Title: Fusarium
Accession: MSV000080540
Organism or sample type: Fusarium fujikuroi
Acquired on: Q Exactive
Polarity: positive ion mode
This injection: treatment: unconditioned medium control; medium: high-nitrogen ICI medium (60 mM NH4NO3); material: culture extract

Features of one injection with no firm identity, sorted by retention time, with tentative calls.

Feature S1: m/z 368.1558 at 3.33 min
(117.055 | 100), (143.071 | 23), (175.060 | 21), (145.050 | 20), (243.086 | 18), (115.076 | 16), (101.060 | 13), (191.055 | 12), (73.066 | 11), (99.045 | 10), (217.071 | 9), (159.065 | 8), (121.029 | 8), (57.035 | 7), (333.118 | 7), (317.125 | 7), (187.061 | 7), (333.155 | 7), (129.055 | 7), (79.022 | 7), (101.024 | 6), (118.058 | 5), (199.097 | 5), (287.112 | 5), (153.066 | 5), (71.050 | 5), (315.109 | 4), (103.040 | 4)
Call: Small ions: 129.055 C6H9O3+, 117.055 C5H9O3+, 115.076 C6H11O2+, 101.060 C5H9O2+, 101.024 C4H5O3+, 99.045 C5H7O2+. Ranked ion formulas (unconfirmed): C14H26NO10+ 0.43.

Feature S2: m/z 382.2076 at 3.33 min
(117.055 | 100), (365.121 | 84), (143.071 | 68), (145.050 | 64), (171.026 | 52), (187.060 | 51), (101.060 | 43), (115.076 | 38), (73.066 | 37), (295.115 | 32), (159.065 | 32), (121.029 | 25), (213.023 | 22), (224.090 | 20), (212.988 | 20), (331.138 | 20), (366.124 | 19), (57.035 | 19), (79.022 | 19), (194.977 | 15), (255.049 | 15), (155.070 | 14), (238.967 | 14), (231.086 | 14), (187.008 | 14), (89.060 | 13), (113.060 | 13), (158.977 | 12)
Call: Small ions: 117.055 C5H9O3+, 115.076 C6H11O2+, 101.060 C5H9O2+, 89.060 C4H9O2+, 73.066 C4H9O+.

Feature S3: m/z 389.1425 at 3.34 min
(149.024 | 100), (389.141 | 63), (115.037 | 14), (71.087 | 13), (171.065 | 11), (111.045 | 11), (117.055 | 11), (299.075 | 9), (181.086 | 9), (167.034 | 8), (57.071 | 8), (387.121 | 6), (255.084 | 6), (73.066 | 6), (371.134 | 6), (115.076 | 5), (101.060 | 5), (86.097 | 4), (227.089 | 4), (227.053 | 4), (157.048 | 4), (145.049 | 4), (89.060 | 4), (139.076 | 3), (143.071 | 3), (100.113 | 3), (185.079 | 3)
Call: Small ions: 117.055 C5H9O3+, 115.076 C6H11O2+, 111.045 C6H7O2+, 73.066 C4H9O+. Ranked ion formulas (unconfirmed): C15H26NaO10+ 0.08.

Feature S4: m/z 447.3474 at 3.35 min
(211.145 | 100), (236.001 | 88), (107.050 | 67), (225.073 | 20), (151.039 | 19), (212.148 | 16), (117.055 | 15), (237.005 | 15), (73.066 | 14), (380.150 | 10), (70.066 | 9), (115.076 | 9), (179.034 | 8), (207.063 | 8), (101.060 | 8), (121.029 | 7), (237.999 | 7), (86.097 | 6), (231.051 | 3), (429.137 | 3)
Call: Small ions: 117.055 C5H9O3+, 115.076 C6H11O2+, 107.050 C7H7O+, 101.060 C5H9O2+, 86.097 C5H12N+, 73.066 C4H9O+.

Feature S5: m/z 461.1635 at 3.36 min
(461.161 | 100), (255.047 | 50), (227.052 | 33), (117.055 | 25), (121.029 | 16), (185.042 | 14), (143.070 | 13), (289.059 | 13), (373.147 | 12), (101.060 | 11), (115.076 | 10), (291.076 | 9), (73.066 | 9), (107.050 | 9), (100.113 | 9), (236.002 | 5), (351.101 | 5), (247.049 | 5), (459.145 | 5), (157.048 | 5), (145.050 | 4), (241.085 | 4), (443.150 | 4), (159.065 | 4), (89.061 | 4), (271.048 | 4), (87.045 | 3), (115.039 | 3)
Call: Small ions: 117.055 C5H9O3+, 115.076 C6H11O2+, 115.039 C5H7O3+, 107.050 C7H7O+, 101.060 C5H9O2+, 100.113 C6H14N+, 89.061 C4H9O2+, 87.045 C4H7O2+, 73.066 C4H9O+.

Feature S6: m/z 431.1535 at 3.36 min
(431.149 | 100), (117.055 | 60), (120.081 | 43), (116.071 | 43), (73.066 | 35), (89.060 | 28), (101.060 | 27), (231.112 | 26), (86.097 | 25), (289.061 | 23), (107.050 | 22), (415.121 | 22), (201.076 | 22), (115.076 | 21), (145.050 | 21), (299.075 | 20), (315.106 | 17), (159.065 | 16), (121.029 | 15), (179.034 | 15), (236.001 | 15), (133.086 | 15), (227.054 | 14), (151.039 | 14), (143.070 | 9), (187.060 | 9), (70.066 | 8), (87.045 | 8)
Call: Neutral losses: C12H20O10 to 107.050. Small ions: 133.086 C6H13O3+, 120.081 C8H10N+, 117.055 C5H9O3+, 116.071 C5H10NO2+, 115.076 C6H11O2+, 107.050 C7H7O+, 101.060 C5H9O2+, 89.060 C4H9O2+, 87.045 C4H7O2+, 86.097 C5H12N+. Commonly read as 133.086 (polyethylene glycol unit), 120.081 (phenylalanine immonium), 89.060 (polyethylene glycol unit), though other structures fit.

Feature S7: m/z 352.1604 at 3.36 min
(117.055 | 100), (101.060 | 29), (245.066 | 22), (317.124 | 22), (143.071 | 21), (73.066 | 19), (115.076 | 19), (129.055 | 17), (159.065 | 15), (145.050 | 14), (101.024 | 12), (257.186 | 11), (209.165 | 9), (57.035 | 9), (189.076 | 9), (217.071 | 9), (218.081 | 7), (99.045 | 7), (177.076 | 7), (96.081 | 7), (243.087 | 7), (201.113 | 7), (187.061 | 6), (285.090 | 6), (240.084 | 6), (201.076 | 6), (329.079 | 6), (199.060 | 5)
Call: Neutral losses: H2O + NH3 to 317.124. Ranked ion formulas (unconfirmed): C14H26NO9+ 0.74. Assuming C14H26NO9+: main product ions: 317.124 C14H21O8+, 243.087 C11H15O6+, 218.081 C12H12NO3+, 217.071 C9H13O6+, 201.113 C10H17O4+, 201.076 C9H13O5+, 189.076 C8H13O5+, 187.061 C8H11O5+, 177.076 C7H13O5+, 159.065 C7H11O4+, 145.050 C6H9O4+, 129.055 C6H9O3+, 117.055 C5H9O3+, 115.076 C6H11O2+, 101.060 C5H9O2+, 101.024 C4H5O3+, 99.045 C5H7O2+, 73.066 C4H9O+, 57.035 C3H5O+.

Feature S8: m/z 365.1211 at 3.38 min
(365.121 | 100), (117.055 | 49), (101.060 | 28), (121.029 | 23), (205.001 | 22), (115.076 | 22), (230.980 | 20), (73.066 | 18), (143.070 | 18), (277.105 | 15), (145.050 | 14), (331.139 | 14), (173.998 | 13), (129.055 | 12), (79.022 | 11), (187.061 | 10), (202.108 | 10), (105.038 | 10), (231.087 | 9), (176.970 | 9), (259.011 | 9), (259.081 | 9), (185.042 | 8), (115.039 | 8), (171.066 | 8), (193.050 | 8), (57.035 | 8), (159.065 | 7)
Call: Ion formula probably C16H22NaO8+. A better scan would help confirm this. Estimated probability 0.83.
Peak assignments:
73.066 C4H9O+
101.060 C5H9O2+
115.039 C5H7O3+
115.076 C6H11O2+
117.055 C5H9O3+
121.029 C7H5O2+
129.055 C6H9O3+
145.050 C6H9O4+
159.065 C7H11O4+
171.066 C8H11O4+
185.042 C6H10NaO5+
187.061 C8H11O5+
193.050 C10H9O4+
231.087 C10H15O6+
259.081 C11H15O7+
277.105 C13H18NaO5+ (loss of C3H4O3)
365.121 C16H22NaO8+ precursor

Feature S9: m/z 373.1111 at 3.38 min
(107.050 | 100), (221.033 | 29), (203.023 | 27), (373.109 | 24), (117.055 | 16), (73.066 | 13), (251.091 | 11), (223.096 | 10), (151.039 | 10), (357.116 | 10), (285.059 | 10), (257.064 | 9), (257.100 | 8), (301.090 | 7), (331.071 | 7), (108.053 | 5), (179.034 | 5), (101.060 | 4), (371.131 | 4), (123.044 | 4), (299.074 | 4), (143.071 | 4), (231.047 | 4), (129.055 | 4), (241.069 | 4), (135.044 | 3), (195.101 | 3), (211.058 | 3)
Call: Small ions: 117.055 C5H9O3+, 107.050 C7H7O+, 73.066 C4H9O+.

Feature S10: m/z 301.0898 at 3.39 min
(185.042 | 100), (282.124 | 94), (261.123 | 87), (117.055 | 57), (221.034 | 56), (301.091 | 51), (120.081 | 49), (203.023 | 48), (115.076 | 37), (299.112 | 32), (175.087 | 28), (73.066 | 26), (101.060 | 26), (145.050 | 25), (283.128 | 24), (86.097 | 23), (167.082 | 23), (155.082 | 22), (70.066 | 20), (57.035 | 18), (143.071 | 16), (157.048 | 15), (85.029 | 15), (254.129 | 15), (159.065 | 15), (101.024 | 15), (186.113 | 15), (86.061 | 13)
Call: Small ions: 120.081 C8H10N+, 117.055 C5H9O3+, 115.076 C6H11O2+, 101.060 C5H9O2+, 101.024 C4H5O3+, 86.097 C5H12N+, 86.061 C4H8NO+, 85.029 C4H5O2+. Commonly read as 120.081 (phenylalanine immonium), 86.097 (leucine or isoleucine immonium), though other structures fit.

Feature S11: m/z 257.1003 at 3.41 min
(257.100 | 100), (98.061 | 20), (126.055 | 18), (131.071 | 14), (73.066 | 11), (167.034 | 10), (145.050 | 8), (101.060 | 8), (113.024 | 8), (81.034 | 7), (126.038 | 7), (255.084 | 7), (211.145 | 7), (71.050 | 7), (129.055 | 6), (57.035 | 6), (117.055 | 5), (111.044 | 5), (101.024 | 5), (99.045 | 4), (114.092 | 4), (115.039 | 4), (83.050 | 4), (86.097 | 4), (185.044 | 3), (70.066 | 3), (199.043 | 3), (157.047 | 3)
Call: Small ions: 131.071 C6H11O3+, 129.055 C6H9O3+, 126.055 C6H8NO2+, 117.055 C5H9O3+, 115.039 C5H7O3+, 114.092 C6H12NO+, 101.060 C5H9O2+, 101.024 C4H5O3+, 99.045 C5H7O2+, 98.061 C5H8NO+, 86.097 C5H12N+, 83.050 C5H7O+, 81.034 C5H5O+, 73.066 C4H9O+, 70.066 C4H8N+. Commonly read as 86.097 (leucine or isoleucine immonium), 70.066 (proline immonium), though other structures fit.

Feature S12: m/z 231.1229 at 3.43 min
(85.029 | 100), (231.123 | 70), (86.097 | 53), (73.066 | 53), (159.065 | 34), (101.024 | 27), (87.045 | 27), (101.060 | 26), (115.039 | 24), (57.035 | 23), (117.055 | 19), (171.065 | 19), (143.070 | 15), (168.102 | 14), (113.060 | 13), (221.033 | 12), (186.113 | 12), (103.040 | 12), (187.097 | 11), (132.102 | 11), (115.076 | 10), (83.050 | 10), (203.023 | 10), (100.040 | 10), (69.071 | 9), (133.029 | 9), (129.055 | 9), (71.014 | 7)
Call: Small ions: 129.055 C6H9O3+, 117.055 C5H9O3+, 115.076 C6H11O2+, 115.039 C5H7O3+, 113.060 C6H9O2+, 103.040 C4H7O3+, 101.060 C5H9O2+, 101.024 C4H5O3+, 87.045 C4H7O2+, 86.097 C5H12N+, 85.029 C4H5O2+, 83.050 C5H7O+, 73.066 C4H9O+, 71.014 C3H3O2+, 69.071 C5H9+. Commonly read as 86.097 (leucine or isoleucine immonium), though other structures fit.

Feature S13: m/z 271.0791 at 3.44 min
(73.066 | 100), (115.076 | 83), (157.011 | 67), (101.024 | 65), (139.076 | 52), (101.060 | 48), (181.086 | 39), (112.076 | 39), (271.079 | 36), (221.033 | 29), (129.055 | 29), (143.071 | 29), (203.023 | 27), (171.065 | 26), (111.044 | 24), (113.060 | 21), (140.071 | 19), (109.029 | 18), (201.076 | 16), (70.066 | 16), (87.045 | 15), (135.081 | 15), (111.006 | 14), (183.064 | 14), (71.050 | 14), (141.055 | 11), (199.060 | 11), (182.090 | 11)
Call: Small ions: 141.055 C7H9O3+, 129.055 C6H9O3+, 115.076 C6H11O2+, 113.060 C6H9O2+, 112.076 C6H10NO+, 111.044 C6H7O2+, 109.029 C6H5O2+, 101.060 C5H9O2+, 101.024 C4H5O3+, 87.045 C4H7O2+, 73.066 C4H9O+, 71.050 C4H7O+.

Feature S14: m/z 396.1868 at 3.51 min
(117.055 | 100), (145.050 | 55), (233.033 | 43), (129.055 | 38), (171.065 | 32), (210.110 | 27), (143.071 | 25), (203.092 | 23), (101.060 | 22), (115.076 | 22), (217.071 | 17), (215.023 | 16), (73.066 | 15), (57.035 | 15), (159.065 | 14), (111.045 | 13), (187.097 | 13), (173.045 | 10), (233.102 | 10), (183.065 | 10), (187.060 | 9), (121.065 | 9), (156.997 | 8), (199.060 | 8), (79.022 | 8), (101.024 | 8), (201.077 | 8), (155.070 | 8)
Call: Small ions: 129.055 C6H9O3+, 121.065 C8H9O+, 117.055 C5H9O3+, 115.076 C6H11O2+, 111.045 C6H7O2+, 101.060 C5H9O2+, 101.024 C4H5O3+, 73.066 C4H9O+.

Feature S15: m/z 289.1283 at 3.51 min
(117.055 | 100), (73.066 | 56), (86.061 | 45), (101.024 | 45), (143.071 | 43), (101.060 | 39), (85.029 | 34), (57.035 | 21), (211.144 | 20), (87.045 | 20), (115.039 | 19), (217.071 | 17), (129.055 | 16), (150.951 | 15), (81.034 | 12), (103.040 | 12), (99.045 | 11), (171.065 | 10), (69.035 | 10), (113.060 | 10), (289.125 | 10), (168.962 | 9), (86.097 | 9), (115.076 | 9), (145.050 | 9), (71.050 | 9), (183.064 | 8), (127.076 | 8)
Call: Small ions: 129.055 C6H9O3+, 127.076 C7H11O2+, 117.055 C5H9O3+, 115.076 C6H11O2+, 115.039 C5H7O3+, 113.060 C6H9O2+, 103.040 C4H7O3+, 101.060 C5H9O2+, 101.024 C4H5O3+, 99.045 C5H7O2+, 87.045 C4H7O2+, 86.097 C5H12N+, 86.061 C4H8NO+, 85.029 C4H5O2+, 81.034 C5H5O+, 73.066 C4H9O+.

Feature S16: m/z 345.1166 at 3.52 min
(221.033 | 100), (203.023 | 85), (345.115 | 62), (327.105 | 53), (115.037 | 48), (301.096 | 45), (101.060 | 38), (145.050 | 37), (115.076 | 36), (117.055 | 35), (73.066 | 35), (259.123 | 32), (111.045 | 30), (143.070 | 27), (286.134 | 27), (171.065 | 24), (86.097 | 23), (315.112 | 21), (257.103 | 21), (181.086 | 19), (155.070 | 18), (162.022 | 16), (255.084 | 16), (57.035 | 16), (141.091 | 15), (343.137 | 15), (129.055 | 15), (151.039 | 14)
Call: Small ions: 141.091 C8H13O2+, 129.055 C6H9O3+, 117.055 C5H9O3+, 115.076 C6H11O2+, 111.045 C6H7O2+, 101.060 C5H9O2+, 86.097 C5H12N+. Commonly read as 86.097 (leucine or isoleucine immonium), though other structures fit.

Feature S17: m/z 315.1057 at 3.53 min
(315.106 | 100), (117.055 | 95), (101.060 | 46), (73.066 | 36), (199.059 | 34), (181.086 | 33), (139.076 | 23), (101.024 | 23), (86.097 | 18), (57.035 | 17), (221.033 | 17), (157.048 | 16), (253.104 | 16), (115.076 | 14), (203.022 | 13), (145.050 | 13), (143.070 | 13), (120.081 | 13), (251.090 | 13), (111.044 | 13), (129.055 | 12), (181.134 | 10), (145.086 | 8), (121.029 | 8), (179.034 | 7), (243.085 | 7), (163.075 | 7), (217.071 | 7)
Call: Neutral losses: CH2O2 + H2O to 251.090. Small ions: 129.055 C6H9O3+, 120.081 C8H10N+, 117.055 C5H9O3+, 115.076 C6H11O2+, 111.044 C6H7O2+, 101.060 C5H9O2+, 101.024 C4H5O3+, 86.097 C5H12N+. Commonly read as 86.097 (leucine or isoleucine immonium), though other structures fit.

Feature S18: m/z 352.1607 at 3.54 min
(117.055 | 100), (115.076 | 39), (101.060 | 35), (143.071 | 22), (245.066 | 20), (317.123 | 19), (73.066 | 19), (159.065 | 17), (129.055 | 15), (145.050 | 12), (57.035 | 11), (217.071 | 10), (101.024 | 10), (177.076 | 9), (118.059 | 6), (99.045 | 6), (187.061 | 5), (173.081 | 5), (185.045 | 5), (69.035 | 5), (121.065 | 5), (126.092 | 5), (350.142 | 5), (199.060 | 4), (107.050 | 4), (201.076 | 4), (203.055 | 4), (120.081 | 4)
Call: Small ions: 129.055 C6H9O3+, 117.055 C5H9O3+, 115.076 C6H11O2+, 101.060 C5H9O2+, 101.024 C4H5O3+, 99.045 C5H7O2+. Ranked ion formulas (unconfirmed): C14H26NO9+ 0.38.

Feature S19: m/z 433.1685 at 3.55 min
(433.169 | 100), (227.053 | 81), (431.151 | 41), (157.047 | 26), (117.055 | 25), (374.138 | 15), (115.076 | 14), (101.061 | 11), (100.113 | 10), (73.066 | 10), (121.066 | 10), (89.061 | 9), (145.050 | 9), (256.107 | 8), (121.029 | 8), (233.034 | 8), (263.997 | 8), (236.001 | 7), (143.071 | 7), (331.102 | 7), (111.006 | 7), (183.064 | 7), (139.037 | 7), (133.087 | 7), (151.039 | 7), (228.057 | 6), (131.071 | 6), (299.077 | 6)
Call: Small ions: 133.087 C6H13O3+, 131.071 C6H11O3+, 121.066 C8H9O+, 117.055 C5H9O3+, 115.076 C6H11O2+, 101.061 C5H9O2+, 100.113 C6H14N+.
